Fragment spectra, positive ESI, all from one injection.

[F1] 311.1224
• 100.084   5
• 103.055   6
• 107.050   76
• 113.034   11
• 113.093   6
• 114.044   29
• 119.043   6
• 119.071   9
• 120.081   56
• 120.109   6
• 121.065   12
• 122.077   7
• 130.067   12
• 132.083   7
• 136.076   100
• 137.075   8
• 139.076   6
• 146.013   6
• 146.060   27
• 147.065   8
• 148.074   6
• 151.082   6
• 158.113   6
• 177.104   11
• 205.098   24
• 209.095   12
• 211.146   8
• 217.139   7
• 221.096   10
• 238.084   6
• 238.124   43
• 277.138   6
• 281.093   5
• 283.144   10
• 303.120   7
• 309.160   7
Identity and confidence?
Best ion formula, uncertain: C14H19N2O6+. Eluted at 532 s.
Fragment ions: 211.146 C11H19N2O2+; 205.098 C11H13N2O2+; 177.104 C10H13N2O+; 148.074 C9H10NO+; 146.060 C9H8NO+; 139.076 C8H11O2+; 136.076 C8H10NO+; 130.067 C9H8N+; 121.065 C8H9O+; 120.081 C8H10N+; 119.071 C5H11O3+; 113.034 C4H5N2O2+; 107.050 C7H7O+; 103.055 C8H7+
Ranked candidates for C14H18N2O6 [M+H]+: 38% tyrosylglutamic acid, NC(Cc1ccc(O)cc1)C(=O)NC(CCC(=O)O)C(=O)O; 62% something else

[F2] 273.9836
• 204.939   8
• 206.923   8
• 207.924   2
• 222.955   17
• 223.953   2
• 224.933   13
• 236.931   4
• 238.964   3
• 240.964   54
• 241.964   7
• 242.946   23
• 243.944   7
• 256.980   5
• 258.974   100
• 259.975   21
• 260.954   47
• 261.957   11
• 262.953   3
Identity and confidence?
Reads as inorganic or metal-containing ion. Eluted at 1078 s.

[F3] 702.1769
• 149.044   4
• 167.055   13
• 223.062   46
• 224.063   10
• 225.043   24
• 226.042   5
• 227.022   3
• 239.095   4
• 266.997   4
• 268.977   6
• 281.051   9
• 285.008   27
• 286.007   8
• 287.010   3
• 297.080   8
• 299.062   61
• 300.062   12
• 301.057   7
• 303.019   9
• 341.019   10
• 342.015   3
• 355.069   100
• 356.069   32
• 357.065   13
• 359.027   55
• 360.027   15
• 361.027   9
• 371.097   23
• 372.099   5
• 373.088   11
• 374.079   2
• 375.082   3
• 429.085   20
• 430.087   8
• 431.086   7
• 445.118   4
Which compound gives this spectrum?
Reads as siloxane background ion. Eluted at 772 s.

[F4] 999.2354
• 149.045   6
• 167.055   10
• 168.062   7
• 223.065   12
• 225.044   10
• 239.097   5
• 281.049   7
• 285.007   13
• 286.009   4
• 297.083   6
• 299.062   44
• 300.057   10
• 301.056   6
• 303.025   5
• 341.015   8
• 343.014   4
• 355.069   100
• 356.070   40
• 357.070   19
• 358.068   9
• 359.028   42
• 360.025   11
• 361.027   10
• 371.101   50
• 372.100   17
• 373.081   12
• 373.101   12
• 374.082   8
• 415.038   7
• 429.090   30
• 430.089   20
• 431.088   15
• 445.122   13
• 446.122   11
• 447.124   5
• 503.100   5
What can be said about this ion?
Reads as siloxane background ion. Eluted at 806 s.

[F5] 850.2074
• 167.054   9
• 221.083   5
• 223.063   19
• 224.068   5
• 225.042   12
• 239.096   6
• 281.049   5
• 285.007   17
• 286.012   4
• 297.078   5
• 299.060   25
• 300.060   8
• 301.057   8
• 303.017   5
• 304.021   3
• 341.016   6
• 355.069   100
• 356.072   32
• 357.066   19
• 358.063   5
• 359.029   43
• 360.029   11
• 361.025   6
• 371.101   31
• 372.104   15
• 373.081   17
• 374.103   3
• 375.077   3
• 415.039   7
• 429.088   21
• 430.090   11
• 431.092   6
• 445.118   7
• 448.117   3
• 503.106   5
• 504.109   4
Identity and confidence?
Reads as siloxane background ion. Eluted at 841 s.

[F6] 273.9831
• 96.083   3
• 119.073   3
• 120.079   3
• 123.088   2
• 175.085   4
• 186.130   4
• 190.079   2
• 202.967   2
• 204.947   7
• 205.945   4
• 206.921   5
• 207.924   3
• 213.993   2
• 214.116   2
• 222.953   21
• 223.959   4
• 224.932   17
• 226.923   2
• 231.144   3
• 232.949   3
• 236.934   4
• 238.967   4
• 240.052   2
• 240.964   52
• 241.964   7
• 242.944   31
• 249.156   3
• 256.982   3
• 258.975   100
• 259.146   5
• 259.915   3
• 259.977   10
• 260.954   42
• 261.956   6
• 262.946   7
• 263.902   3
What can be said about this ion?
Reads as inorganic or metal-containing ion. Eluted at 470 s.

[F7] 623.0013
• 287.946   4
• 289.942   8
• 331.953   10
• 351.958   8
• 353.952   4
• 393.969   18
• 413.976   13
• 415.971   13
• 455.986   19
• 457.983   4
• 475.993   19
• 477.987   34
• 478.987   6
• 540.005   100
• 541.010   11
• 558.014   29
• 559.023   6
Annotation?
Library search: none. Tentative formulas, best first: C21H19O18S2+ 0.09. Eluted at 160 s.

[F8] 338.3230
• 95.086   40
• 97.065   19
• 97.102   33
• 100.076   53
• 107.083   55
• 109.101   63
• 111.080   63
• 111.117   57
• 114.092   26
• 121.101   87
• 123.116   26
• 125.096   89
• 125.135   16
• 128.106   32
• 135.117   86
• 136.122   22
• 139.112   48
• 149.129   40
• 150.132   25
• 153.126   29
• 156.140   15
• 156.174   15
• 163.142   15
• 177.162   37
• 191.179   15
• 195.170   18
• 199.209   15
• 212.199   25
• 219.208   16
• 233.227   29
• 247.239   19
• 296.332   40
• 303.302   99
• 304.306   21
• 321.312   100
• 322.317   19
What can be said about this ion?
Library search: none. No formula scored well. Low-mass fragments fit 111.117 C8H15+, 97.102 C7H13+. Eluted at 1171 s.

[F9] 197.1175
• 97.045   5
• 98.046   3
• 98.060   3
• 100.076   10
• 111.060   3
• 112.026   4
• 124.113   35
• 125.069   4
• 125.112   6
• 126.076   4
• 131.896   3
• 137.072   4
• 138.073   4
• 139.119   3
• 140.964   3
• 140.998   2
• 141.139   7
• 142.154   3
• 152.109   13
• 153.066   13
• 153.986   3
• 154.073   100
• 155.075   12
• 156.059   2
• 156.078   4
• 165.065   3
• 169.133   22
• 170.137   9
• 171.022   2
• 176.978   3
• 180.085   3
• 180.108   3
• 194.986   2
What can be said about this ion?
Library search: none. No formula scored well. Low-mass fragments fit 124.113 C8H14N+. Eluted at 502 s.

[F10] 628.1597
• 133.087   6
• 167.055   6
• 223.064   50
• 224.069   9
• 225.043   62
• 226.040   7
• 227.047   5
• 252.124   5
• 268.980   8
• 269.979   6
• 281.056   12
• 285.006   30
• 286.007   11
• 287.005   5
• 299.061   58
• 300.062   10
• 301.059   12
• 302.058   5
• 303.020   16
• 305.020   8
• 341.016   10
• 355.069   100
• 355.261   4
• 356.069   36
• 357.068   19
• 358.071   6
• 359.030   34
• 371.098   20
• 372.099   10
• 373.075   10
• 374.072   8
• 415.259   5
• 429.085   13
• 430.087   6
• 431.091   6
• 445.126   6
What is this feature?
Reads as siloxane background ion. Eluted at 743 s.

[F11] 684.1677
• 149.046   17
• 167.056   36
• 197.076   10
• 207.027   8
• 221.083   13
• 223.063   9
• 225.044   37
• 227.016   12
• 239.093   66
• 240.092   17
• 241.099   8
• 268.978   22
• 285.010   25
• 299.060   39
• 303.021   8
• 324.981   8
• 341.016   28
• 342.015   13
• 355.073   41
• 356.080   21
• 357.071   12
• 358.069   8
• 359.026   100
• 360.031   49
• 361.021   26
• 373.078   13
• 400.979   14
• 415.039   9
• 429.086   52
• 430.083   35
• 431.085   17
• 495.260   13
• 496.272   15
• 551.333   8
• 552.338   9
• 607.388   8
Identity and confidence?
Reads as siloxane background ion. Eluted at 819 s.

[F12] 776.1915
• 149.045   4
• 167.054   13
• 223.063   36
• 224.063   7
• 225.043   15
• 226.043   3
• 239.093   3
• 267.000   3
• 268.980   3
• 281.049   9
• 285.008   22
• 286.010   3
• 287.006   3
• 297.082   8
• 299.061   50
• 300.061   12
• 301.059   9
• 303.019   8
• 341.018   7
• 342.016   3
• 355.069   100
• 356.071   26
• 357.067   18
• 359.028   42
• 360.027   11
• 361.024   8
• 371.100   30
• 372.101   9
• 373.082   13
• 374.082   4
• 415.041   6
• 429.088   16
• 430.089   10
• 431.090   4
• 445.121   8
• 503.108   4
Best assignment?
Reads as siloxane background ion. Eluted at 805 s.

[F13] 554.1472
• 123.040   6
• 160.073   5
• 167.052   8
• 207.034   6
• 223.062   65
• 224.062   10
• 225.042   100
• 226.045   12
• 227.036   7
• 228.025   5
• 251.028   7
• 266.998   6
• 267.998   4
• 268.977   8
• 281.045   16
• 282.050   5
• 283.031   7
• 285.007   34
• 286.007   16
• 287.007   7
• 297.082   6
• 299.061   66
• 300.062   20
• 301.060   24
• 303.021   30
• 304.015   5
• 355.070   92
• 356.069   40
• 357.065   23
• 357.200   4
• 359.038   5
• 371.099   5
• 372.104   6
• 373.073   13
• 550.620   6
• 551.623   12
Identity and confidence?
Reads as siloxane background ion. Eluted at 1199 s.

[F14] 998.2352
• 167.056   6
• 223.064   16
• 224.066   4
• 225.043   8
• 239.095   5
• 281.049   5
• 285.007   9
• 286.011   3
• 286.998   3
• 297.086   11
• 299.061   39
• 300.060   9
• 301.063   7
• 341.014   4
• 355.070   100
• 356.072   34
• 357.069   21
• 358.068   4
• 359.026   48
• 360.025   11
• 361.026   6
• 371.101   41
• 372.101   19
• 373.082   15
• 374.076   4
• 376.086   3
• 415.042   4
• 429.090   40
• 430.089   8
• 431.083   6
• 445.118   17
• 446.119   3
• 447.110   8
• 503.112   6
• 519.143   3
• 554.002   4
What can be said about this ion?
Reads as siloxane background ion. Eluted at 805 s.

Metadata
Study organism: Colostethus panamansis
MS platform: maXis
Extract: ethyl acetate
Medium: R2A broth
Setting: ventral skin
Project: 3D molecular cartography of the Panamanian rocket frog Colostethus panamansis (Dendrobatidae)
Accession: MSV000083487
